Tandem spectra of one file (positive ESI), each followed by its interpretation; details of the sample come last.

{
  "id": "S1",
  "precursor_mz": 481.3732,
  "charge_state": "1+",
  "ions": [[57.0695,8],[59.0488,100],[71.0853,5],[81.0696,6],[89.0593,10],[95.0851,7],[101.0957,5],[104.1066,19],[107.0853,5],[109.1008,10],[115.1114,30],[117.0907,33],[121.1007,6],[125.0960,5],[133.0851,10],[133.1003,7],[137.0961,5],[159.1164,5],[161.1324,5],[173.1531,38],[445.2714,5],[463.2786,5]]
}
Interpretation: Ion C25H53O8+, likely [M+H]+ of C25H52O8; structure open. Class: Organooxygen compounds. Estimated probability 0.80. RT 9.5 min.
Annotated peaks: 173.1531 C10H21O2+; 161.1324 C12H17+; 159.1164 C12H15+; 137.0961 C9H13O+; 133.1003 C10H13+; 133.0851 C6H13O3+; 125.0960 C8H13O+; 121.1007 C9H13+; 117.0907 C6H13O2+; 115.1114 C7H15O+; 109.1008 C8H13+; 107.0853 C8H11+; 101.0957 C6H13O+; 95.0851 C7H11+; 89.0593 C4H9O2+; 81.0696 C6H9+; 71.0853 C5H11+; 59.0488 C3H7O+; 57.0695 C4H9+

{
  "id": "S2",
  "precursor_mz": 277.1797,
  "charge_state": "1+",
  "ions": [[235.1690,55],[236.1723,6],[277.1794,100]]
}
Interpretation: Ion C17H25O3+, likely [M+H]+ of C17H24O3; structure open. Estimated probability 0.73. RT 9.5 min.
Ranked candidates for C17H24O3 [M+H]+: (3,6-ditert-butyl-2-formylphenyl) acetate, CC(=O)Oc1c(C(C)(C)C)ccc(C(C)(C)C)c1C=O, p=0.09; (2,6-ditert-butyl-4-formylphenyl) acetate, CC(=O)Oc1c(C(C)(C)C)cc(C=O)cc1C(C)(C)C, p=0.04; CC(=O)OC=C1C=C(C(C)(C)C)C(=O)C(C(C)(C)C)=C1, p=0.03; other, p=0.84
Annotated peaks: 277.1794 C17H25O3+ precursor; 235.1690 C15H23O2+ (loss of C2H2O)

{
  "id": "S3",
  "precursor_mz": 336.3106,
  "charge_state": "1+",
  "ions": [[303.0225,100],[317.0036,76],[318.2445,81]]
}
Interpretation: Tentative composition C18H42NO4+. Another ion of the same compound would help confirm this. RT 9.6 min.

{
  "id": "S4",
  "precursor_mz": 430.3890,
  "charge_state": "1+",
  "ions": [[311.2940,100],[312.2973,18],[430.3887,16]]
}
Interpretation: Tentative composition C25H52NO4+. Estimated probability 0.80. RT 9.6 min.
Ranked candidates: bis(2-hydroxyethyl)-methyl-(2-octadecanoyloxyethyl)azanium, CCCCCCCCCCCCCCCCCC(=O)OCC[N+](C)(CCO)CCO as [M]+, p=0.23; 2-(2-prop-2-enoxyethoxy)ethyl octadecanoate, C=CCOCCOCCOC(=O)CCCCCCCCCCCCCCCCC as [M+NH4]+, p=0.07; other, p=0.70
Annotated peaks: 430.3887 C25H52NO4+ precursor; 311.2940 C20H39O2+

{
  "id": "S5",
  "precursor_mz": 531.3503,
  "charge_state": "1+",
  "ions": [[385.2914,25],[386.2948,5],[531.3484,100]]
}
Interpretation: Ion C26H52NaO9+, likely [M+Na]+ of C26H52O9; structure open. Another ion of the same compound would help confirm this. Estimated probability 0.86. RT 9.7 min.
Annotated peaks: 531.3484 C26H52NaO9+ precursor; 385.2914 C20H42NaO5+

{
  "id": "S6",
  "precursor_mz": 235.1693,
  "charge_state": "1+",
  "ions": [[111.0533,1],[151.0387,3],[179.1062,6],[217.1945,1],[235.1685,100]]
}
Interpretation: Ion C15H23O2+, likely [M+H]+ of C15H22O2; structure open. Estimated probability 0.71. RT 9.7 min.
Annotated peaks: 235.1685 C15H23O2+ precursor; 179.1062 C11H15O2+ (loss of C4H8)

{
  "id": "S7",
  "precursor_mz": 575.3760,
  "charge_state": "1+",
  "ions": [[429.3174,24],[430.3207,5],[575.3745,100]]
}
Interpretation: Ion C28H56NaO10+, likely [M+Na]+ of C28H56O10; structure open. Another ion of the same compound would help confirm this. Estimated probability 0.87. RT 9.7 min.
Annotated peaks: 575.3745 C28H56NaO10+ precursor; 429.3174 C22H46NaO6+

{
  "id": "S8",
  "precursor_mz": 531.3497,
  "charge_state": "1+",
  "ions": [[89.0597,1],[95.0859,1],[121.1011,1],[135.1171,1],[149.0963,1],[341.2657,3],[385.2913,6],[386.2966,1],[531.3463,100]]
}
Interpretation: Tentative composition C26H52NaO9+. Estimated probability 0.51. RT 9.7 min.
Ranked candidates for C26H52O9 [M+Na]+: CCCCCCCCCCCCOCCOCCOCCOCCOCCC(=O)OCC(O)CO, p=0.32; other, p=0.68
Annotated peaks: 531.3463 C26H52NaO9+ precursor; 385.2913 C20H42NaO5+; 341.2657 C18H38NaO4+; 149.0963 C10H13O+; 135.1171 C10H15+; 121.1011 C9H13+; 95.0859 C7H11+; 89.0597 C4H9O2+

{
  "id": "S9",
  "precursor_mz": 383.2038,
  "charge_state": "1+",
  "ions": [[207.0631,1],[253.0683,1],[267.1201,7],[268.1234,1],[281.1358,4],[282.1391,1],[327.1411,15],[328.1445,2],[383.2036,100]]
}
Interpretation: Likely Tributyl citrate, CCCCOC(=O)CC(O)(CC(=O)OCCCC)C(=O)OCCCC (C18H32O7, [M+Na]+). Class: Carboxylic acids and derivatives. Estimated probability 0.86. RT 9.7 min.
Ranked candidates for C18H32O7 [M+Na]+: Tributyl citrate, CCCCOC(=O)CC(O)(CC(=O)OCCCC)C(=O)OCCCC, p=0.86; tris(2-methylpropyl) 2-hydroxypropane-1,2,3-tricarboxylate, CC(C)COC(=O)CC(O)(CC(=O)OCC(C)C)C(=O)OCC(C)C, p=0.06; other, p=0.08
Annotated peaks: 383.2036 C18H32NaO7+ precursor; 327.1411 C14H24NaO7+ (loss of C4H8); 281.1358 C13H22NaO5+; 267.1201 C12H20NaO5+; 253.0683 C10H14NaO6+

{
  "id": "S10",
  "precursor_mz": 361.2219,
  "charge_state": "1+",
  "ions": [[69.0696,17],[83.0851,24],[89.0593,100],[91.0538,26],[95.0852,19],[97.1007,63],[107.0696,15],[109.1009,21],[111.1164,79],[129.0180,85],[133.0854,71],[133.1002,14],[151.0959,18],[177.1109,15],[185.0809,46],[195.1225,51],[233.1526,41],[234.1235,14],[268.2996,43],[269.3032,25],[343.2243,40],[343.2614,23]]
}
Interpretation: Ion C18H33O7+, likely [M+H]+ of C18H32O7; structure open. Estimated probability 0.77. RT 9.7 min.
Annotated peaks: 233.1526 C15H21O2+; 195.1225 C8H19O5+; 185.0809 C9H13O4+; 177.1109 C8H17O4+; 151.0959 C6H15O4+; 133.1002 C10H13+; 133.0854 C6H13O3+; 129.0180 C5H5O4+; 111.1164 C8H15+; 109.1009 C8H13+; 107.0696 C4H11O3+; 97.1007 C7H13+; 95.0852 C7H11+; 91.0538 C7H7+; 89.0593 C4H9O2+; 83.0851 C6H11+; 69.0696 C5H9+

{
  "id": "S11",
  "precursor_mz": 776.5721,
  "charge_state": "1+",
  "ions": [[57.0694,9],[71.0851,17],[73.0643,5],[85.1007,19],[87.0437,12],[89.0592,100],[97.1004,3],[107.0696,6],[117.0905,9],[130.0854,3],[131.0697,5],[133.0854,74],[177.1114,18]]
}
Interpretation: Tentative composition C38H82NO14+. Class: Organooxygen compounds. Estimated probability 0.50. RT 10.0 min.
Ranked candidates for C38H78O14 [M+NH4]+: CCCCCCCCCCCCOCCOCCOCCOCCOCCOCCOCCOCCOCCOCCOCCOCCOCCO, p=0.42; other, p=0.58
Annotated peaks: 177.1114 C8H17O4+; 133.0854 C6H13O3+; 131.0697 C6H11O3+; 117.0905 C6H13O2+; 107.0696 C4H11O3+; 89.0592 C4H9O2+; 87.0437 C4H7O2+; 85.1007 C6H13+; 73.0643 C4H9O+; 71.0851 C5H11+; 57.0694 C4H9+

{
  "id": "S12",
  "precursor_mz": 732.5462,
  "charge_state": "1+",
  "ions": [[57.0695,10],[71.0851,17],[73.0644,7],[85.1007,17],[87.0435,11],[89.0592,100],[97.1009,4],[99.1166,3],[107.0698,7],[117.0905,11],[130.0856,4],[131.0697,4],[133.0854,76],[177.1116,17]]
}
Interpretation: Tentatively CCCCCCCCCCCCOCCOCCOCCOCCOCCOCCOCCOCCOCCOCCOCCOCCO or a related isomer (C36H74O13, [M+NH4]+). Class: Organooxygen compounds. Estimated probability 0.53. RT 10.0 min.
Ranked candidates for C36H74O13 [M+NH4]+: CCCCCCCCCCCCOCCOCCOCCOCCOCCOCCOCCOCCOCCOCCOCCOCCO, p=0.41; other, p=0.59
Annotated peaks: 177.1116 C8H17O4+; 133.0854 C6H13O3+; 131.0697 C6H11O3+; 117.0905 C6H13O2+; 107.0698 C4H11O3+; 89.0592 C4H9O2+; 87.0435 C4H7O2+; 85.1007 C6H13+; 73.0644 C4H9O+; 71.0851 C5H11+; 57.0695 C4H9+

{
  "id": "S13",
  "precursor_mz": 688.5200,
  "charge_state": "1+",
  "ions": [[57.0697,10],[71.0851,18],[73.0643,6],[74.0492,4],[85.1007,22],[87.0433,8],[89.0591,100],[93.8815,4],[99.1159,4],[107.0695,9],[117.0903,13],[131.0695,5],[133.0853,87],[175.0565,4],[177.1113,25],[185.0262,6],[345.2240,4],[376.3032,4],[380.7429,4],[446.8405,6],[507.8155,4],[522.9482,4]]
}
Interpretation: Tentatively CCCCCCCCCCCCOCCOCCOCCOCCOCCOCCOCCOCCOCCOCCOCCO or a related isomer (C34H70O12, [M+NH4]+). Class: Organooxygen compounds. Estimated probability 0.55. RT 10.1 min.
Ranked candidates for C34H70O12 [M+NH4]+: CCCCCCCCCCCCOCCOCCOCCOCCOCCOCCOCCOCCOCCOCCOCCO, p=0.55; other, p=0.45
Annotated peaks: 177.1113 C8H17O4+; 133.0853 C6H13O3+; 131.0695 C6H11O3+; 117.0903 C6H13O2+; 107.0695 C4H11O3+; 99.1159 C7H15+; 89.0591 C4H9O2+; 87.0433 C4H7O2+; 85.1007 C6H13+; 73.0643 C4H9O+; 71.0851 C5H11+; 57.0697 C4H9+

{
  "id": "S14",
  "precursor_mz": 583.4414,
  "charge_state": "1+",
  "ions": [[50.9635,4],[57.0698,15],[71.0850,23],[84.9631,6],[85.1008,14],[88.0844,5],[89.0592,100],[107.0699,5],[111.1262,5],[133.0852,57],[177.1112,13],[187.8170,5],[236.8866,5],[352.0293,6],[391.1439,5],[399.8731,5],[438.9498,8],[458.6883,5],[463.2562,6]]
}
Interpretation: [M+H]+ of C30H62O10; probably Polidocanol, CCCCCCCCCCCCOCCOCCOCCOCCOCCOCCOCCOCCOCCO or a near isomer. Class: Organooxygen compounds. Estimated probability 0.83. RT 10.1 min.
Ranked candidates for C30H62O10 [M+H]+: Polidocanol, CCCCCCCCCCCCOCCOCCOCCOCCOCCOCCOCCOCCOCCO, p=0.83; other, p=0.17
Annotated peaks: 177.1112 C8H17O4+; 133.0852 C6H13O3+; 107.0699 C4H11O3+; 89.0592 C4H9O2+; 85.1008 C6H13+; 71.0850 C5H11+; 57.0698 C4H9+

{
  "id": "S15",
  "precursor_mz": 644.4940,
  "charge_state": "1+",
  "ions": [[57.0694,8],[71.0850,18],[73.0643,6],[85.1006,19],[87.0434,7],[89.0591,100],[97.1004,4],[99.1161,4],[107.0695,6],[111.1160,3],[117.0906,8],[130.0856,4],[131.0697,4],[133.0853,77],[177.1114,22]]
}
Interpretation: Tentatively CCCCCCCCCCCCOCCOCCOCCOCCOCCOCCOCCOCCOCCOCCO or a related isomer (C32H66O11, [M+NH4]+). Class: Organooxygen compounds. Estimated probability 0.53. RT 10.1 min.
Ranked candidates for C32H66O11 [M+NH4]+: CCCCCCCCCCCCOCCOCCOCCOCCOCCOCCOCCOCCOCCOCCO, p=0.53; other, p=0.47
Annotated peaks: 177.1114 C8H17O4+; 133.0853 C6H13O3+; 117.0906 C6H13O2+; 107.0695 C4H11O3+; 99.1161 C7H15+; 97.1004 C7H13+; 89.0591 C4H9O2+; 87.0434 C4H7O2+; 85.1006 C6H13+; 73.0643 C4H9O+; 71.0850 C5H11+; 57.0694 C4H9+

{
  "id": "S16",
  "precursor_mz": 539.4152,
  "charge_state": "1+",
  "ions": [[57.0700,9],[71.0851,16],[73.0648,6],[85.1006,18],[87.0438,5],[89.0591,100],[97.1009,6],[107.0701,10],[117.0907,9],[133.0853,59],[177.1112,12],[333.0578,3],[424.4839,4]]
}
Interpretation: [M+H]+ of C28H58O9; probably Octaethylene glycol monododecyl ether, CCCCCCCCCCCCOCCOCCOCCOCCOCCOCCOCCOCCO or a near isomer. Class: Organooxygen compounds. Estimated probability 0.71. RT 10.1 min.
Ranked candidates for C28H58O9 [M+H]+: Octaethylene glycol monododecyl ether, CCCCCCCCCCCCOCCOCCOCCOCCOCCOCCOCCOCCO, p=0.71; other, p=0.29
Annotated peaks: 177.1112 C8H17O4+; 133.0853 C6H13O3+; 117.0907 C6H13O2+; 107.0701 C4H11O3+; 97.1009 C7H13+; 89.0591 C4H9O2+; 87.0438 C4H7O2+; 85.1006 C6H13+; 73.0648 C4H9O+; 71.0851 C5H11+; 57.0700 C4H9+

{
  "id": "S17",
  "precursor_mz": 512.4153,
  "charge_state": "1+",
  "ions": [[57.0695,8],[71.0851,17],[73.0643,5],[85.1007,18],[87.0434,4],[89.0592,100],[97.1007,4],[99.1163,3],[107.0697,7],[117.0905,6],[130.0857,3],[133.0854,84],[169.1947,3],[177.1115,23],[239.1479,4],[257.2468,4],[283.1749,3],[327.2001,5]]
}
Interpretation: Tentatively Dodecylheptaglycol, CCCCCCCCCCCCOCCOCCOCCOCCOCCOCCOCCO or a related isomer (C26H54O8, [M+NH4]+). Class: Organooxygen compounds. Estimated probability 0.69. RT 10.1 min.
Ranked candidates for C26H54O8 [M+NH4]+: Dodecylheptaglycol, CCCCCCCCCCCCOCCOCCOCCOCCOCCOCCOCCO, p=0.69; other, p=0.31
Annotated peaks: 327.2001 C14H31O8+; 177.1115 C8H17O4+; 133.0854 C6H13O3+; 117.0905 C6H13O2+; 107.0697 C4H11O3+; 97.1007 C7H13+; 89.0592 C4H9O2+; 85.1007 C6H13+; 73.0643 C4H9O+; 71.0851 C5H11+; 57.0695 C4H9+

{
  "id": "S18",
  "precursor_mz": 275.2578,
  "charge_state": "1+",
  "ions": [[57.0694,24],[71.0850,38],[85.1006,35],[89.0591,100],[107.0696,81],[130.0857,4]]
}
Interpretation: [M+H]+ of C16H34O3; probably 2-(2-dodecoxyethoxy)ethanol, CCCCCCCCCCCCOCCOCCO or a near isomer. Class: Organooxygen compounds. Estimated probability 0.77. RT 10.2 min.
Ranked candidates for C16H34O3 [M+H]+: 2-(2-dodecoxyethoxy)ethanol, CCCCCCCCCCCCOCCOCCO, p=0.77; other, p=0.23
Annotated peaks: 107.0696 C4H11O3+; 85.1006 C6H13+; 71.0850 C5H11+; 57.0694 C4H9+

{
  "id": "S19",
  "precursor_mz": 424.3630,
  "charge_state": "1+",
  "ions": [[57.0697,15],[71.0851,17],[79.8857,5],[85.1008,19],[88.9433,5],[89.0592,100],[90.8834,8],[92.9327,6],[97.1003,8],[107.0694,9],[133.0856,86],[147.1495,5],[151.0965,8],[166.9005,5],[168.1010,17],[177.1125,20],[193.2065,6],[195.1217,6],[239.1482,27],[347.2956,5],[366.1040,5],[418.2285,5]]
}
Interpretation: [M+NH4]+ of C22H46O6; probably Laureth-5, CCCCCCCCCCCCOCCOCCOCCOCCOCCO or a near isomer. Class: Organooxygen compounds. Estimated probability 0.74. RT 10.2 min.
Ranked candidates for C22H46O6 [M+NH4]+: Laureth-5, CCCCCCCCCCCCOCCOCCOCCOCCOCCO, p=0.23; CCCCCCCCCCC(C)OCCOCCOCCOCCOCCO, p=0.17; CCCCCCCCCC(CC)OCCOCCOCCOCCOCCO, p=0.09; CCCCCCCC(CCCC)OCCOCCOCCOCCOCCO, p=0.04; other, p=0.47
Annotated peaks: 239.1482 C10H23O6+; 195.1217 C8H19O5+; 168.1010 C9H14NO2+; 151.0965 C6H15O4+; 107.0694 C4H11O3+; 97.1003 C7H13+; 85.1008 C6H13+; 71.0851 C5H11+; 57.0697 C4H9+

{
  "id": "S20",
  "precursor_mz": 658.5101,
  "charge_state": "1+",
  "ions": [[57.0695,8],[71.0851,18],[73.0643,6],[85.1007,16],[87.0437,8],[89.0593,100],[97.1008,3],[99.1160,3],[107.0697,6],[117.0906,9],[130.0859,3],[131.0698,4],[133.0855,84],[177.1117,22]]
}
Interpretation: Tentatively C13-Alcohol-10-ethoxylate, CCCCCCCCCCCCCOCCOCCOCCOCCOCCOCCOCCOCCOCCOCCO or a related isomer (C33H68O11, [M+NH4]+). Class: Organooxygen compounds. Estimated probability 0.52. RT 10.4 min.
Ranked candidates for C33H68O11 [M+NH4]+: C13-Alcohol-10-ethoxylate, CCCCCCCCCCCCCOCCOCCOCCOCCOCCOCCOCCOCCOCCOCCO, p=0.25; CC(C)CCCCCCCCCCOCCOCCOCCOCCOCCOCCOCCOCCOCCOCCO, p=0.04; other, p=0.71
Annotated peaks: 177.1117 C8H17O4+; 133.0855 C6H13O3+; 117.0906 C6H13O2+; 107.0697 C4H11O3+; 89.0593 C4H9O2+; 87.0437 C4H7O2+; 85.1007 C6H13+; 73.0643 C4H9O+; 71.0851 C5H11+; 57.0695 C4H9+

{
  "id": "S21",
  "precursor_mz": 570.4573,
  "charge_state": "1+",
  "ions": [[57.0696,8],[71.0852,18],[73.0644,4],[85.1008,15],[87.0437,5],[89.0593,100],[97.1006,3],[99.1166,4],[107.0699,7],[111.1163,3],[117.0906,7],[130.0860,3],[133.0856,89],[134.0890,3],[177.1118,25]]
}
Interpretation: Tentatively CCCCCCCCCCCCCOCCOCCOCCOCCOCCOCCOCCOCCO or a related isomer (C29H60O9, [M+NH4]+). Class: Organooxygen compounds. Estimated probability 0.52. RT 10.4 min.
Ranked candidates for C29H60O9 [M+NH4]+: CCCCCCCCCCCCCOCCOCCOCCOCCOCCOCCOCCOCCO, p=0.24; CC(C)CCCCCCCCCCOCCOCCOCCOCCOCCOCCOCCOCCO, p=0.10; other, p=0.66
Annotated peaks: 177.1118 C8H17O4+; 133.0856 C6H13O3+; 117.0906 C6H13O2+; 107.0699 C4H11O3+; 89.0593 C4H9O2+; 87.0437 C4H7O2+; 85.1008 C6H13+; 73.0644 C4H9O+; 71.0852 C5H11+; 57.0696 C4H9+

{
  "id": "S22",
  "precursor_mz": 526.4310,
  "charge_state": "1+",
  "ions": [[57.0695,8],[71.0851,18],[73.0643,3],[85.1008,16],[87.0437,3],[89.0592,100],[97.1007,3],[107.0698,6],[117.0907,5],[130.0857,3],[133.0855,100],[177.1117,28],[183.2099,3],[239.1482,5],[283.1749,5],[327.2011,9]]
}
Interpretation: Tentatively CCCCCCCCCCCCCOCCOCCOCCOCCOCCOCCOCCO or a related isomer (C27H56O8, [M+NH4]+). Class: Organooxygen compounds. Estimated probability 0.52. RT 10.4 min.
Ranked candidates for C27H56O8 [M+NH4]+: CCCCCCCCCCCCCOCCOCCOCCOCCOCCOCCOCCO, p=0.40; CC(C)CCCCCCCCCCOCCOCCOCCOCCOCCOCCOCCO, p=0.04; other, p=0.56
Annotated peaks: 327.2011 C14H31O8+; 283.1749 C12H27O7+; 239.1482 C10H23O6+; 117.0907 C6H13O2+; 107.0698 C4H11O3+; 85.1008 C6H13+; 71.0851 C5H11+; 57.0695 C4H9+

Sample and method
Source given for the study: environmental samples
Mass spectrometer: LTQ Orbitrap Elite
This injection: extract: PPL solid-phase extraction; method: LC-MS/MS positive mode, LTQ Orbitrap Elite; setting: surf zone; material: seawater or river water; site: Border Field; latitude and longitude as deposited: 32.54 N, 117.13 W
Title: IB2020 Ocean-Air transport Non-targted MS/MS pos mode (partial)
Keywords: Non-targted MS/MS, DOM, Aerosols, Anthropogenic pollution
